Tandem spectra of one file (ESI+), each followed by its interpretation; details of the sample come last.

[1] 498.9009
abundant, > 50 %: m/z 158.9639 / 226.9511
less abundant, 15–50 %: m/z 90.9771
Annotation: Likely salt cluster ion: C7H3O10F6Na6+. (p = 0.96). tR 1.8 min.

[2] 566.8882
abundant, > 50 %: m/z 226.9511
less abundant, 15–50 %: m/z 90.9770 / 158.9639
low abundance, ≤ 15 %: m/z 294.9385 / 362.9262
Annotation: Reads as inorganic or metal-containing ion. (p = 0.80). tR 1.8 min.

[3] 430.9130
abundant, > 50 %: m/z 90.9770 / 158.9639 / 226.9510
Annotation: Reads as inorganic or metal-containing ion. (p = 0.80). tR 1.8 min.

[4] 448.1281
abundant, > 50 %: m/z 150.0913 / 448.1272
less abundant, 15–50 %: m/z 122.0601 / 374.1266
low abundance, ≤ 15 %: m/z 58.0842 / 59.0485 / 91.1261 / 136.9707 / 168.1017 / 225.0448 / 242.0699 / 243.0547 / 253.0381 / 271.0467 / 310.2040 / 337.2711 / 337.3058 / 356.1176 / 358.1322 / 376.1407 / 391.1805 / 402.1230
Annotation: Mass differences fit C2H2O3 to 374.1266. Low-mass fragments fit 122.0601 C7H8NO+. Candidate ion formulas, none certain: C18H28NO8P2+ (74% of fragment height). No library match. tR 4.0 min.

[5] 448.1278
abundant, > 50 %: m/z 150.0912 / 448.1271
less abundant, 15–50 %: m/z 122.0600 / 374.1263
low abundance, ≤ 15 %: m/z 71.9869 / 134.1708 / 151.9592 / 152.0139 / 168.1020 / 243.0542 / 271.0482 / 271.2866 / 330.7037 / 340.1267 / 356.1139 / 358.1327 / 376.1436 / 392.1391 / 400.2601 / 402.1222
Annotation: Mass differences fit CH2O2 to 402.1222, C2H2O3 to 374.1263. Candidate ion formulas, none certain: C18H26NO10S+ (77% of fragment height); C20H23N3O7P+ (81% of fragment height). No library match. tR 4.0 min.

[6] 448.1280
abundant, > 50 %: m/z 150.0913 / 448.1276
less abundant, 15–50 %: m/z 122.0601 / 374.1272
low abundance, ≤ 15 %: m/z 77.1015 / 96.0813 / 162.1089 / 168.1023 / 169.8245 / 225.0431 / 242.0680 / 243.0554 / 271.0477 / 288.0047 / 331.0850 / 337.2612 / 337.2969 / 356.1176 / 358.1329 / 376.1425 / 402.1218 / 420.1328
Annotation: Mass differences fit CH2O2 to 402.1218, C2H2O3 to 374.1272. Low-mass fragments fit 122.0601 C7H8NO+. Formula: undetermined. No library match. tR 4.0 min.

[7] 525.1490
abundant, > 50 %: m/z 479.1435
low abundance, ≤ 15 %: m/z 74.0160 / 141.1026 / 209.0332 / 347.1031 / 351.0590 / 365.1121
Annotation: Mass differences fit CH2O2 to 479.1435. Low-mass fragments fit 141.1026 C7H13N2O+. Candidate ion formulas, none certain: C19H30N2O13P+ (100% of fragment height). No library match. tR 4.2 min.

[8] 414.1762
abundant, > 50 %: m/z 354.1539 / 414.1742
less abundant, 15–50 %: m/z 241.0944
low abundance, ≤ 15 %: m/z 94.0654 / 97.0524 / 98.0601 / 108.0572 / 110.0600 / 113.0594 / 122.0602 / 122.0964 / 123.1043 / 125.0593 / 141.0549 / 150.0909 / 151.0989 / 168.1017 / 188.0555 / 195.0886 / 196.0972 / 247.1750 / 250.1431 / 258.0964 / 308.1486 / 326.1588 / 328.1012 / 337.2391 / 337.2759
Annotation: Tentative composition C19H28NO9+. (p = 0.69). tR 4.3 min.
Peak assignments: 113.0594: C6H9O2+; 122.0602: C7H8NO+; 150.0909: C9H12NO+; 168.1017: C9H14NO2+; 196.0972: C10H14NO3+; 241.0944: C11H15NO5+•; 250.1431: C14H20NO3+; 326.1588: C16H24NO6+; 354.1539: C17H24NO7+; 414.1742: C19H28NO9+ precursor

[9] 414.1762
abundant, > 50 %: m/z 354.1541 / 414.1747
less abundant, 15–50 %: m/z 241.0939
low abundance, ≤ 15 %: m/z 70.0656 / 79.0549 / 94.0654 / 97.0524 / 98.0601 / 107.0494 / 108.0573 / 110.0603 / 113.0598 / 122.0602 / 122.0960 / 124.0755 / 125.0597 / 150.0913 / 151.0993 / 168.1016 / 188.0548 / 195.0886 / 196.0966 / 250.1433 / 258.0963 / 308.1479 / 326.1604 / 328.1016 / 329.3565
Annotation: Tentative composition C19H28NO9+. (p = 0.69). tR 4.3 min.
Peak assignments: 113.0598: C6H9O2+; 122.0602: C7H8NO+; 150.0913: C9H12NO+; 168.1016: C9H14NO2+; 188.0548: C7H10NO5+; 196.0966: C10H14NO3+; 241.0939: C11H15NO5+•; 250.1433: C14H20NO3+; 326.1604: C16H24NO6+; 328.1016: C14H18NO8+; 354.1541: C17H24NO7+; 414.1747: C19H28NO9+ precursor

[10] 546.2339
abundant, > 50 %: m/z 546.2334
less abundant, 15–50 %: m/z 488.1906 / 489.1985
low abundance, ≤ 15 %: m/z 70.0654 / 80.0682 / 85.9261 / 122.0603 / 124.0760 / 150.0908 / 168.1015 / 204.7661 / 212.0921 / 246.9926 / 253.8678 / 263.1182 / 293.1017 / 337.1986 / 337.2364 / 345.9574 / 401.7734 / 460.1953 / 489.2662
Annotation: Low-mass fragments fit 124.0760 C7H10NO+, 122.0603 C7H8NO+. Formula: undetermined. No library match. tR 4.4 min.

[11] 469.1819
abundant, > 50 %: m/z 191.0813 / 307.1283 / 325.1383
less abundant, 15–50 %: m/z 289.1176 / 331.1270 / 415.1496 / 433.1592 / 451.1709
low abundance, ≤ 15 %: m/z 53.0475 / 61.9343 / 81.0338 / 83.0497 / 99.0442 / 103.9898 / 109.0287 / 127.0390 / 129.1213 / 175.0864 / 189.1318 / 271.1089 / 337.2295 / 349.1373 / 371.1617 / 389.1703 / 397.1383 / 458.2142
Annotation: Tentative composition C21H29N2O10+. (p = 0.85). tR 4.4 min.
Peak assignments: 81.0338: C5H5O+; 83.0497: C5H7O+; 99.0442: C5H7O2+; 109.0287: C6H5O2+; 191.0813: C10H11N2O2+; 271.1089: C15H15N2O3+; 289.1176: C15H17N2O4+; 307.1283: C15H19N2O5+; 325.1383: C15H21N2O6+; 331.1270: C14H21NO8+•; 371.1617: C20H23N2O5+; 389.1703: C20H25N2O6+; 397.1383: C21H21N2O6+; 415.1496: C21H23N2O7+; 433.1592: C21H25N2O8+; 451.1709: C21H27N2O9+

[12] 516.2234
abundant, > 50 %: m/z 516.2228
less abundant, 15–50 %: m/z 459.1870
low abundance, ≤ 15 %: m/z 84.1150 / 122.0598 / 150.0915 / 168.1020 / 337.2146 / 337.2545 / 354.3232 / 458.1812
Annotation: Candidate ion formulas, none certain: C27H34NO9+ (78% of fragment height). Under C27H34NO9+: main product ions: 458.1812 C24H28NO8+, 337.2545 C24H33O+, 168.1020 C9H14NO2+, 150.0915 C9H12NO+. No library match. tR 4.4 min.

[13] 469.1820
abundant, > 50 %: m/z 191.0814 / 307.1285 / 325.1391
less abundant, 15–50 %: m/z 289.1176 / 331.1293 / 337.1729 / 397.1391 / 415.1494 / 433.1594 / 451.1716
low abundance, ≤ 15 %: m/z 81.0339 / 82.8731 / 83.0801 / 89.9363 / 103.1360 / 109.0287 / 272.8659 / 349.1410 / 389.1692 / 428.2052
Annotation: Tentative composition C21H29N2O10+. (p = 0.85). tR 4.4 min.
Peak assignments: 81.0339: C5H5O+; 109.0287: C6H5O2+; 191.0814: C10H11N2O2+; 289.1176: C15H17N2O4+; 307.1285: C15H19N2O5+; 325.1391: C15H21N2O6+; 331.1293: C17H19N2O5+; 349.1410: C17H21N2O6+; 397.1391: C21H21N2O6+; 415.1494: C21H23N2O7+; 433.1594: C21H25N2O8+; 451.1716: C21H27N2O9+

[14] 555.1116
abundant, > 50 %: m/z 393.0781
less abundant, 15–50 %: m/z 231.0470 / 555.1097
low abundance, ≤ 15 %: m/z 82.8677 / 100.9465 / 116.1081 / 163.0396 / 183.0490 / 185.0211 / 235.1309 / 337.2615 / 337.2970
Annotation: [M+Na]+ of C25H24O13; a weak lead is O=C(C=Cc1ccc(O)c(O)c1)OOC1C(O)CC(O)(C(=O)O)CC1OC(=O)C=Cc1ccc(O)c(O)c1 or something close to it. (p = 0.52). tR 4.5 min.
Ranked candidates for C25H24O13 [M+Na]+: O=C(C=Cc1ccc(O)c(O)c1)OC1CC(O)(C(=O)O)CC(O)C1(O)OC(=O)C=Cc1ccc(O)c(O)c1: 5%; O=C(C=Cc1ccc(O)c(O)c1)OOC1C(O)CC(O)(C(=O)O)CC1OC(=O)C=Cc1ccc(O)c(O)c1: 3%; O=C(C=Cc1ccc(O)c(O)c1)OOC1CC(O)(C(=O)O)CC(O)C1OC(=O)C=Cc1ccc(O)c(O)c1: 3%; something else: 89%
Peak assignments: 163.0396: C9H7O3+; 185.0211: C9H6NaO3+; 231.0470: C7H12NaO7+; 393.0781: C16H18NaO10+; 555.1097: C25H24NaO13+ precursor

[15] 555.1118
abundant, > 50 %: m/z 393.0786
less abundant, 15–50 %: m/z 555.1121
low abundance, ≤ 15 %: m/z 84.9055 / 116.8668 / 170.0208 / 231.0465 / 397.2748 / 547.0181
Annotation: Tentative composition C25H24NaO13+. (p = 0.53). tR 4.6 min.
Ranked candidates for C25H24O13 [M+Na]+: O=C(C=Cc1ccc(O)c(O)c1)OOC1C(O)CC(O)(C(=O)O)CC1OC(=O)C=Cc1ccc(O)c(O)c1: 12%; something else: 88%
Peak assignments: 393.0786: C16H18NaO10+; 555.1121: C25H24NaO13+ precursor

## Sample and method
Organism: Senecio
MS platform: Orbitrap Fusion
Run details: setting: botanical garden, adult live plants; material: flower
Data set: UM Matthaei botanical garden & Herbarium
